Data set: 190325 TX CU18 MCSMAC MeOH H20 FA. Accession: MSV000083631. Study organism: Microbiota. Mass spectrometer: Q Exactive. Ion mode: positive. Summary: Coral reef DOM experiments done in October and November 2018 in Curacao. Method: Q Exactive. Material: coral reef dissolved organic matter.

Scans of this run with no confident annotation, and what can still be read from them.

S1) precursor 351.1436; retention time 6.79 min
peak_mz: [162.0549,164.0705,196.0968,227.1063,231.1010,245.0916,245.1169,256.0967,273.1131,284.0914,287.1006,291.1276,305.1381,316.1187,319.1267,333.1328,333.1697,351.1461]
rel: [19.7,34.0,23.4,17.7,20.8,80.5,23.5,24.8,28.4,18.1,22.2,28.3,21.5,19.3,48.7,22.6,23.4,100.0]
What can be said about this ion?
Ion C18H23O7+, likely [M+H]+ of C18H22O7; structure open.

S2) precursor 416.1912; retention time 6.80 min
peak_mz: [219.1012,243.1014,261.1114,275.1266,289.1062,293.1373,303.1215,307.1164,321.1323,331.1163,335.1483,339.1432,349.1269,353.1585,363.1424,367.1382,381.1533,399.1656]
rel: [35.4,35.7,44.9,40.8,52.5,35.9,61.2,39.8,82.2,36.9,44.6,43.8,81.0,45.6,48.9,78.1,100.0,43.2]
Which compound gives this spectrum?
Ion formula probably C19H30NO9+. This spectrum alone may not be enough to confirm it.

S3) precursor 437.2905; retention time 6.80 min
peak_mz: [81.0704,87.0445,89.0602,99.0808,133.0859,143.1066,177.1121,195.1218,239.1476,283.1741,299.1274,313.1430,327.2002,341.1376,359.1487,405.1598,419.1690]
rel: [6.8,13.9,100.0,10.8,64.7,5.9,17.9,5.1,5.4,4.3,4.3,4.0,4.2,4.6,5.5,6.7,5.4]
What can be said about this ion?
Ion formula probably C25H41O6+.
Fragment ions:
143.1066 C8H15O2+
99.0808 C6H11O+
87.0445 C4H7O2+
81.0704 C6H9+

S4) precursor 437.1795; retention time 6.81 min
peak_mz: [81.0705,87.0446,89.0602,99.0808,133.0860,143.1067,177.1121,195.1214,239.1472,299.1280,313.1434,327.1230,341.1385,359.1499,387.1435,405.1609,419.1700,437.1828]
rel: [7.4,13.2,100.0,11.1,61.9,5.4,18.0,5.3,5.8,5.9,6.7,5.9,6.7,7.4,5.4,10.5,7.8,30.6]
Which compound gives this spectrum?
Ion C22H29O9+, likely [M+H]+ of C22H28O9; structure open. A better scan would help confirm this.
Fragment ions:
437.1828 precursor
419.1700 C22H27O8+ (H2O lost)
359.1499 C20H23O6+ (C2H6O3 lost)
341.1385 C20H21O5+ (C2H8O4 lost)
327.1230 C19H19O5+ (C3H10O4 lost)
313.1434 C19H21O4+ (C3H8O5 lost)
299.1280 C18H19O4+ (C4H10O5 lost)
177.1121 C8H17O4+
143.1067 C8H15O2+
133.0860 C6H13O3+
99.0808 C6H11O+
89.0602 C4H9O2+
87.0446 C4H7O2+
81.0705 C6H9+

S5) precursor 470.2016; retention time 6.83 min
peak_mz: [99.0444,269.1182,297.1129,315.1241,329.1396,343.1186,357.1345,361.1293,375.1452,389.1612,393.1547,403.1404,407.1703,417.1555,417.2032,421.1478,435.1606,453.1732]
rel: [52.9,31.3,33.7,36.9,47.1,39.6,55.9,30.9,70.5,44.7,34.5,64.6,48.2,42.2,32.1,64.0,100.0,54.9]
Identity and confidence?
Ion C22H32NO10+, likely [M+NH4]+ of C22H28O10; structure open.
Fragment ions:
417.1555 C22H25O8+ (2 H2O + NH3 lost)
407.1703 C21H27O8+ (CH5NO2 lost)
403.1404 C21H23O8+ (CH9NO2 lost)
393.1547 C20H25O8+ (C2H7NO2 lost)
389.1612 C21H25O7+ (CH7NO3 lost)
375.1452 C20H23O7+ (C2H9NO3 lost)
361.1293 C19H21O7+ (C3H11NO3 lost)
357.1345 C20H21O6+ (C2H11NO4 lost)
343.1186 C19H19O6+ (C3H13NO4 lost)
329.1396 C19H21O5+ (C3H11NO5 lost)
99.0444 C5H7O2+

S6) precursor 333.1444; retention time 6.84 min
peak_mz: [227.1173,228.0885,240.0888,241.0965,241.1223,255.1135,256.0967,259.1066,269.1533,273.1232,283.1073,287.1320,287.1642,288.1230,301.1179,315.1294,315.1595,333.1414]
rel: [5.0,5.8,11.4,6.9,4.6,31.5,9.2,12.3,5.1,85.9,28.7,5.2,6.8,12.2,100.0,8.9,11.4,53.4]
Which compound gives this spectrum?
Mass differences fit CH4O to 301.1179, CH3NO to 288.1230, C2H4O2 to 273.1232. No confident formula. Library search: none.

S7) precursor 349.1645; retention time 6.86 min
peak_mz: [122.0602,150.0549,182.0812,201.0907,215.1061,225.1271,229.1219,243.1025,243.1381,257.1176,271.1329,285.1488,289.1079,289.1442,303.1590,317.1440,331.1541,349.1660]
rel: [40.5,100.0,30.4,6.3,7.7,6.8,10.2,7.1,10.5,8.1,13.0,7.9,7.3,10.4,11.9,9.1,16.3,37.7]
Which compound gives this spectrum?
Ion C19H25O6+, likely [M+H]+ of C19H24O6; structure open. Much of the strong signal is not assigned to this ion.

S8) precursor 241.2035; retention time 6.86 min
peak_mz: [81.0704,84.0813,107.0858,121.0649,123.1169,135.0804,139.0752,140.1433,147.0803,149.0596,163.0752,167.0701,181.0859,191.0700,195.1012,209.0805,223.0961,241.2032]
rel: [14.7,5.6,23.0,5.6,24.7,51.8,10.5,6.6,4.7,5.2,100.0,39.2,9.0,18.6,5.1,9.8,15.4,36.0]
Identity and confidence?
Low-mass fragments fit 140.1433 C9H18N+, 84.0813 C5H10N+. No confident formula. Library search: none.

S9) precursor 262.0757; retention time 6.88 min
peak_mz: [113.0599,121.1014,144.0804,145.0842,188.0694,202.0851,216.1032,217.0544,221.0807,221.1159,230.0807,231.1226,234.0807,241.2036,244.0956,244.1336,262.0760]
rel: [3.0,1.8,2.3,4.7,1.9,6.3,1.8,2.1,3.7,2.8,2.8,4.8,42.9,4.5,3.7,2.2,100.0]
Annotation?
Mass differences fit CO to 234.0807. Low-mass fragments fit 113.0599 C6H9O2+. No confident formula. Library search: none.

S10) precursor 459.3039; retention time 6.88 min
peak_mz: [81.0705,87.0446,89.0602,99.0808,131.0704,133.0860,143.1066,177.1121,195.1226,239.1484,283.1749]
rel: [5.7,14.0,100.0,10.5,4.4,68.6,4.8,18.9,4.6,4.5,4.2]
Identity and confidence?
Low-mass fragments fit 133.0860 C6H13O3+, 99.0808 C6H11O+, 89.0602 C4H9O2+, 87.0446 C4H7O2+, 81.0705 C6H9+. Often a marker: 133.0860 (polyethylene glycol unit), 89.0602 (polyethylene glycol unit); isomers are possible. Candidate ion formulas, none certain: C21H44N2NaO7+, score 0.10. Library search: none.

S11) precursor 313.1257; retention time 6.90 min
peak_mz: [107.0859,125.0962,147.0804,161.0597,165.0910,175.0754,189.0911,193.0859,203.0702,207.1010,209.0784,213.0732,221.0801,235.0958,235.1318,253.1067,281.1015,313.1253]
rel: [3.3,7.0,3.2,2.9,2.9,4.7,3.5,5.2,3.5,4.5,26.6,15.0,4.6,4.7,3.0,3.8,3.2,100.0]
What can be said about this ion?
Ion C13H22NaO7+, likely [M+Na]+ of C13H22O7; structure open.
Fragment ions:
313.1253 precursor
253.1067 C13H17O5+ (H5NaO2 lost)
235.1318 C12H20NaO3+ (CH2O4 lost)
213.0732 C8H14NaO5+ (C5H8O2 lost)
209.0784 C9H14NaO4+ (C4H8O3 lost)
203.0702 C12H11O3+ (CH11NaO4 lost)
193.0859 C11H13O3+ (C2H9NaO4 lost)
189.0911 C12H13O2+ (CH9NaO5 lost)
175.0754 C11H11O2+ (C2H11NaO5 lost)
165.0910 C10H13O2+ (C3H9NaO5 lost)
161.0597 C10H9O2+ (C3H13NaO5 lost)
147.0804 C10H11O+ (C3H11NaO6 lost)
125.0962 C8H13O+ (C5H9NaO6 lost)
107.0859 C8H11+
Ranked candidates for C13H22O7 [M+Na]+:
0.11 COC(=O)CC(C)OC(=O)CC(C)OC(=O)CC(C)O
0.89 not listed

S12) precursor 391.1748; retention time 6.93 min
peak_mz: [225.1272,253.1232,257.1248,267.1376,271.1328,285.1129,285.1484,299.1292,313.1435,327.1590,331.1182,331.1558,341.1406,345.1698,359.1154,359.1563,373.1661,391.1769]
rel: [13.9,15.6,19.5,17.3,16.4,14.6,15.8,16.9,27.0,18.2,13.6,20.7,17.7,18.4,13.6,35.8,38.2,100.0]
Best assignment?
Ion C21H27O7+, likely [M+H]+ of C21H26O7; structure open.
Fragment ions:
391.1769 precursor
373.1661 C21H25O6+ (H2O lost)
345.1698 C20H25O5+ (CH2O2 lost)
331.1182 C18H19O6+ (C3H8O lost)
327.1590 C20H23O4+ (CH2O2 + H2O lost)
313.1435 C19H21O4+ (C2H6O3 lost)
299.1292 C18H19O4+ (C3H8O3 lost)
285.1484 C18H21O3+ (C3H6O4 lost)
285.1129 C17H17O4+ (C4H10O3 lost)
271.1328 C17H19O3+ (C4H8O4 lost)
253.1232 C17H17O2+ (C4H10O5 lost)
225.1272 C16H17O+ (C5H10O6 lost)

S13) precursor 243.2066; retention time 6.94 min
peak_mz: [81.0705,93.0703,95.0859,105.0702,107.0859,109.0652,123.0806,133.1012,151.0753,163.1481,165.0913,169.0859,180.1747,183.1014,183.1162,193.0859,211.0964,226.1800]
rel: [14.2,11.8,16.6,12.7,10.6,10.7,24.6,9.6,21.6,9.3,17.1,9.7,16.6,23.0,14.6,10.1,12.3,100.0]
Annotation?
Ion formula probably C13H27N2O2+. This spectrum alone may not be enough to confirm it.
Fragment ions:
226.1800 C13H24NO2+ (NH3 lost)
180.1747 C12H22N+ (CH5NO2 lost)
163.1481 C12H19+ (CH8N2O2 lost)
133.1012 C10H13+ (C3H14N2O2 lost)
123.0806 C8H11O+ (C5H16N2O lost)
109.0652 C7H9O+ (C6H18N2O lost)
107.0859 C8H11+ (C5H16N2O2 lost)
105.0702 C8H9+ (C5H18N2O2 lost)
95.0859 C7H11+ (C6H16N2O2 lost)
93.0703 C7H9+ (C6H18N2O2 lost)
81.0705 C6H9+ (C7H18N2O2 lost)

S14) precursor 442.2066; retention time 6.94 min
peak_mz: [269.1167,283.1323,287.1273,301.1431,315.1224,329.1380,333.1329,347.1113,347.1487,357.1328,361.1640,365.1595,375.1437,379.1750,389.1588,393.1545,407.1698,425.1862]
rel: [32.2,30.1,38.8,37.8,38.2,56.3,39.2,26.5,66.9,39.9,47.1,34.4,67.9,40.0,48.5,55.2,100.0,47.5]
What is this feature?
Ion C21H32NO9+, likely [M+NH4]+ of C21H28O9; structure open.

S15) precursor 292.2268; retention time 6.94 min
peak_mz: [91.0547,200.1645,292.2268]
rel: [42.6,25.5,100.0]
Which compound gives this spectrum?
Ion C18H30NO2+, likely [M]+ of C18H30NO2; structure open.
Fragment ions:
292.2268 precursor
200.1645 C11H22NO2+ (C7H8 lost)
91.0547 C7H7+
Ranked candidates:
0.14 C[N+](C)(CCCCCCCCC(=O)O)Cc1ccccc1 as [M]+ (in silico)
0.03 11-(benzylamino)undecanoic acid, O=C(O)CCCCCCCCCCNCc1ccccc1 as [M+H]+
0.83 not listed

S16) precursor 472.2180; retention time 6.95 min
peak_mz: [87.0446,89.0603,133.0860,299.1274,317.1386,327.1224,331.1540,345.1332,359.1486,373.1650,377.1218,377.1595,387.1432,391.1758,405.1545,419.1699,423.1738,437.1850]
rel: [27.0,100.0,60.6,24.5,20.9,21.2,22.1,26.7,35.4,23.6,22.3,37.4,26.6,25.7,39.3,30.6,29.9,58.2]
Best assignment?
Ion C22H34NO10+, likely [M+NH4]+ of C22H30O10; structure open.
Fragment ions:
419.1699 C22H27O8+ (2 H2O + NH3 lost)
405.1545 C21H25O8+ (CH9NO2 lost)
391.1758 C21H27O7+ (CH7NO3 lost)
377.1595 C20H25O7+ (C2H9NO3 lost)
373.1650 C21H25O6+ (CH9NO4 lost)
345.1332 C19H21O6+ (C3H13NO4 lost)
331.1540 C19H23O5+ (C3H11NO5 lost)
133.0860 C6H13O3+
89.0603 C4H9O2+
87.0446 C4H7O2+

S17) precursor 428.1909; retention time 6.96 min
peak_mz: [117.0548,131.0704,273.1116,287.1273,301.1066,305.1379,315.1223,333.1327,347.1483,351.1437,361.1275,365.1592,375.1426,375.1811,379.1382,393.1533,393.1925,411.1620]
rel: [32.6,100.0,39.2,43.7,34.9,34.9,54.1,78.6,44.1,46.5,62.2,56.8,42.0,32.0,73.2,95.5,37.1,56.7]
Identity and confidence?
The ion is C20H30NO9+.

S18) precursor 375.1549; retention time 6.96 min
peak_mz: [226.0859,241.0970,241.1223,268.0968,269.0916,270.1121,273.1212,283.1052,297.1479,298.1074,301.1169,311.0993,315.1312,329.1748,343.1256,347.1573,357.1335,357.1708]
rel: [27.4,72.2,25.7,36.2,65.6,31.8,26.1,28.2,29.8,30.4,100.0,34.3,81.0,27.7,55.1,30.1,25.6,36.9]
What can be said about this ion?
No confident formula. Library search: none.

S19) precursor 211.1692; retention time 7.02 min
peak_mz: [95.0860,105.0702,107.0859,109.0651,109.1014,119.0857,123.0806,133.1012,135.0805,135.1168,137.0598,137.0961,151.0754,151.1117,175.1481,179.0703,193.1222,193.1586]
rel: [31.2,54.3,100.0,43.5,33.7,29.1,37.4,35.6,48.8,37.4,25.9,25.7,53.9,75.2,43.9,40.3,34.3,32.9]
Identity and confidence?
Mass differences fit H2O to 193.1586, 2 H2O to 175.1481. Low-mass fragments fit 151.1117 C10H15O+, 137.0961 C9H13O+, 135.1168 C10H15+, 123.0806 C8H11O+, 109.1014 C8H13+, 109.0651 C7H9O+, 107.0859 C8H11+, 95.0860 C7H11+. No confident formula. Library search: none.

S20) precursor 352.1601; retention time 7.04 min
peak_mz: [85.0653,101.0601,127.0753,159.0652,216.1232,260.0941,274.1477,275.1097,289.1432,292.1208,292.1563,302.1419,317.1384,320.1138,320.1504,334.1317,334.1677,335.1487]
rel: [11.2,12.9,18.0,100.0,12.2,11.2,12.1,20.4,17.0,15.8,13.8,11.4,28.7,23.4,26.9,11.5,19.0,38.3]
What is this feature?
Ion formula probably C14H26NO9+.

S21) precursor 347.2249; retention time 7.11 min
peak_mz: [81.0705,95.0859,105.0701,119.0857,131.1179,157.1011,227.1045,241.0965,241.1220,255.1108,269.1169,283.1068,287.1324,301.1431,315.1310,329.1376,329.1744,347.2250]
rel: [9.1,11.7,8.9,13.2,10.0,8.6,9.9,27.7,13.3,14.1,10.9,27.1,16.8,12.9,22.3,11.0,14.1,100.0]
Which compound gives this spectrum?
Low-mass fragments fit 157.1011 C12H13+, 131.1179 C6H15N2O+, 119.0857 C9H11+, 105.0701 C8H9+, 95.0859 C7H11+, 81.0705 C6H9+. No confident formula. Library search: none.

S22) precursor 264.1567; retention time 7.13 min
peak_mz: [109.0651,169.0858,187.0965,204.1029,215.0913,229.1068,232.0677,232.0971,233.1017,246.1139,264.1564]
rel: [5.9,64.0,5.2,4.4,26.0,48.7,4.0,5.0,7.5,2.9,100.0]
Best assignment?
The ion is C13H23NNaO3+. Another ion of the same compound would help confirm this.

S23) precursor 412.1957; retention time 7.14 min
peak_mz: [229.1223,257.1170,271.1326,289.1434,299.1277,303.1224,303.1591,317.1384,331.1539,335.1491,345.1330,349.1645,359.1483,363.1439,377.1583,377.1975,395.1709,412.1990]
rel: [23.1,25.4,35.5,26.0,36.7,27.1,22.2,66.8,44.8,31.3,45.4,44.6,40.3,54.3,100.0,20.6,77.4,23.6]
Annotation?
Ion C20H30NO8+, likely [M+NH4]+ of C20H26O8; structure open.
Fragment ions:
412.1990 precursor
395.1709 C20H27O8+ (NH3 lost)
363.1439 C19H23O7+ (CH7NO lost)
349.1645 C19H25O6+ (CH5NO2 lost)
345.1330 C19H21O6+ (CH9NO2 lost)
335.1491 C18H23O6+ (C2H7NO2 lost)
331.1539 C19H23O5+ (CH7NO3 lost)
317.1384 C18H21O5+ (C2H9NO3 lost)
303.1591 C18H23O4+ (C2H7NO4 lost)
299.1277 C18H19O4+ (C2H11NO4 lost)
289.1434 C17H21O4+ (C3H9NO4 lost)
271.1326 C17H19O3+ (C3H11NO5 lost)
229.1223 C15H17O2+ (C5H13NO6 lost)

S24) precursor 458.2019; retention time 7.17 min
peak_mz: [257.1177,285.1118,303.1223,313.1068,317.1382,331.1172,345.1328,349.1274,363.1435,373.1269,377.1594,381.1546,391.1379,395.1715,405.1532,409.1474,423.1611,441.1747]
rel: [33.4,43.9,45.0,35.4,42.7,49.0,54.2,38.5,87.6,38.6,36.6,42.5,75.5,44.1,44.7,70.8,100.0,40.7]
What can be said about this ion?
Ion C21H32NO10+, likely [M+NH4]+ of C21H28O10; structure open.

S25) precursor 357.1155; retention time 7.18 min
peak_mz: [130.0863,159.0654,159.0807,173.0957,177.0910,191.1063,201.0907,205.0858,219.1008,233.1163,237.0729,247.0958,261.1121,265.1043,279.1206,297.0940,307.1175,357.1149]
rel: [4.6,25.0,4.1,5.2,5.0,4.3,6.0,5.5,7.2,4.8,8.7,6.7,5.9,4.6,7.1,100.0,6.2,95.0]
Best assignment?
Ion formula probably C14H22NaO9+. This spectrum alone may not be enough to confirm it.
